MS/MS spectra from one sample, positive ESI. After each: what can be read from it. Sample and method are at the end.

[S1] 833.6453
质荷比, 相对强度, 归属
184.0746, 100, 
185.0764, 7, 
647.4965, 7, C36H69N2NaO4P+
650.5834, 10, 
774.5757, 18, 
775.5676, 7, 
776.5900, 11, 
777.5804, 6, 
830.5642, 11, 
833.6462, 18, 
Result: Ion formula probably C47H91N2NaO6P+. A better scan would help confirm this. Estimated probability 0.84. Elutes at 529 s.

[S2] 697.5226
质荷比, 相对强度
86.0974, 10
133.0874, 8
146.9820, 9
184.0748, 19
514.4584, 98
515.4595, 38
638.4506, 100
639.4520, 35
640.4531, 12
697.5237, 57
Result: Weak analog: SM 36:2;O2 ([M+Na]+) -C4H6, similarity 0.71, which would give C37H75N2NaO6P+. Fragments with one fitting formula: 86.0974 C5H12N+. Elutes at 549 s.

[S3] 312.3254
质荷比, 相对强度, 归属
69.0697, 8, C5H9+
83.0861, 5, C6H11+
88.0770, 10, C4H10NO+
93.0721, 5, C7H9+
95.0892, 4, 
102.0930, 16, C5H12NO+
111.1172, 4, C8H15+
121.1038, 5, 
128.1065, 4, 
312.3273, 100, C20H42NO+ precursor
Result: Ion C20H42NO+, likely [M+H]+ of C20H41NO; structure open. Estimated probability 0.81. Elutes at 550 s.
Chance of each structure for C20H41NO [M+H]+: Icosanamide, CCCCCCCCCCCCCCCCCCCC(N)=O (29%); other (71%)

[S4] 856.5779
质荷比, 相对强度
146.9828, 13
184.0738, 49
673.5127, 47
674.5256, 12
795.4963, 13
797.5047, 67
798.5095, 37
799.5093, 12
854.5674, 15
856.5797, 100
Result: Unassigned. Elutes at 565 s.

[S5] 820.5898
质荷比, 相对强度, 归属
146.9827, 7, 
184.0733, 100, 
185.0766, 12, 
757.5175, 8, C45H74O7P+ loss of C2H9NO
758.5120, 12, C44H73NO7P+ loss of C3H10O
804.5445, 6, 
816.5885, 8, 
817.5850, 8, 
818.5840, 5, 
820.5831, 6, C47H83NO8P+ precursor
Result: Ion formula probably C47H83NO8P+. Elutes at 589 s.

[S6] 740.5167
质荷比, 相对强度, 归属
164.0071, 12, 
184.0730, 100, 
367.1700, 5, 
599.4998, 31, 
600.5041, 20, C38H66NO4+
603.5327, 14, 
697.4626, 6, 
701.4386, 5, 
737.5056, 5, 
740.5184, 9, 
Result: Ion formula probably C41H75NO8P+. Class: Glycerophospholipids. Estimated probability 0.81. Elutes at 611 s.

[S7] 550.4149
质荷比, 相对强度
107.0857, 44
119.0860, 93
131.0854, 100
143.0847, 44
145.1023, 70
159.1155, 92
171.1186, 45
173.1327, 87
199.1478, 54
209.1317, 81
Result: Fragments with one fitting formula: 171.1186 C13H15+. Elutes at 612 s.

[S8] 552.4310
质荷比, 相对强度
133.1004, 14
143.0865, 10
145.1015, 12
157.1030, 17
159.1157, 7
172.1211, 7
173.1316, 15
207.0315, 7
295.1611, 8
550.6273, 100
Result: Fragments with one fitting formula: 157.1030 C12H13+. Elutes at 615 s.

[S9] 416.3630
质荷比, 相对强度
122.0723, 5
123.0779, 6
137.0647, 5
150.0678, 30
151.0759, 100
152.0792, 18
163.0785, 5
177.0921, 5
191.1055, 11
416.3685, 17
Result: Formula candidates: C26H46N3O+ (58% of fragment height). Elutes at 618 s.

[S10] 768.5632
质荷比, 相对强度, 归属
164.0089, 6, 
184.0735, 100, 
203.1776, 4, C10H23N2O2+
341.3031, 7, 
342.3098, 4, 
625.5110, 5, 
627.5345, 35, 
628.5323, 13, 
629.5359, 7, 
766.5267, 5, 
Result: A weak lead: SM 37:6;O3, C42H75N2O7P, [M+NH4]+. Estimated probability 0.59. Elutes at 625 s.

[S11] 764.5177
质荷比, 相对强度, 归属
95.0863, 5, C7H11+
179.0035, 5, 
184.0744, 100, 
185.0779, 6, 
623.5003, 58, 
624.5020, 37, 
625.5150, 12, 
627.5288, 19, 
628.5386, 6, C40H70NO4+
760.5826, 5, 
Result: Ion formula probably C43H75NO8P+. Class: Glycerophospholipids. Estimated probability 0.84. Elutes at 629 s.

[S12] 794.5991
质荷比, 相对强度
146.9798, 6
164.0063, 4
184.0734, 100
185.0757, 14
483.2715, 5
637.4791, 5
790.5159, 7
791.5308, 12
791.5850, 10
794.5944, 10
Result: Ion C46H85NO7P+, likely [M+H]+ of C46H84NO7P; structure open. Class: Glycerophospholipids. Estimated probability 0.83. Elutes at 642 s.

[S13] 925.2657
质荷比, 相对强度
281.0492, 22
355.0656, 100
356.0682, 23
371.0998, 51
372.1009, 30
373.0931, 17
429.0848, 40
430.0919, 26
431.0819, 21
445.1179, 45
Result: Likely siloxane background ion. A better scan would help confirm this. Estimated probability 0.93. Elutes at 654 s.

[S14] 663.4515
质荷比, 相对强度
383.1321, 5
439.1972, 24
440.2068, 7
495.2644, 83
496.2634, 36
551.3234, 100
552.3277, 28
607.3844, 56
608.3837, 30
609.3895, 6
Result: Ion formula probably C42H64O4P+. A better scan would help confirm this. Elutes at 675 s.

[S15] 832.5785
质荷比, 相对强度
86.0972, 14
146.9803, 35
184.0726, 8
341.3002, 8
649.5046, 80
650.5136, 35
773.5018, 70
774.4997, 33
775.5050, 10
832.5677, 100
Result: Ion formula probably C46H84NNaO8P+. Elutes at 695 s.

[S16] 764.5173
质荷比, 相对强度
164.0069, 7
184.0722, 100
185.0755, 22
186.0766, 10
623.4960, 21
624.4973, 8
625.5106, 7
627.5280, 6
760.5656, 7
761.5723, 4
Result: Ion formula probably C43H75NO8P+. A better scan would help confirm this. Elutes at 727 s.

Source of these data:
Source: Homo sapiens
Mass spectrometer: maXis
Sample: clinical group: inflammatory bowel disease; material: blood serum
Dataset: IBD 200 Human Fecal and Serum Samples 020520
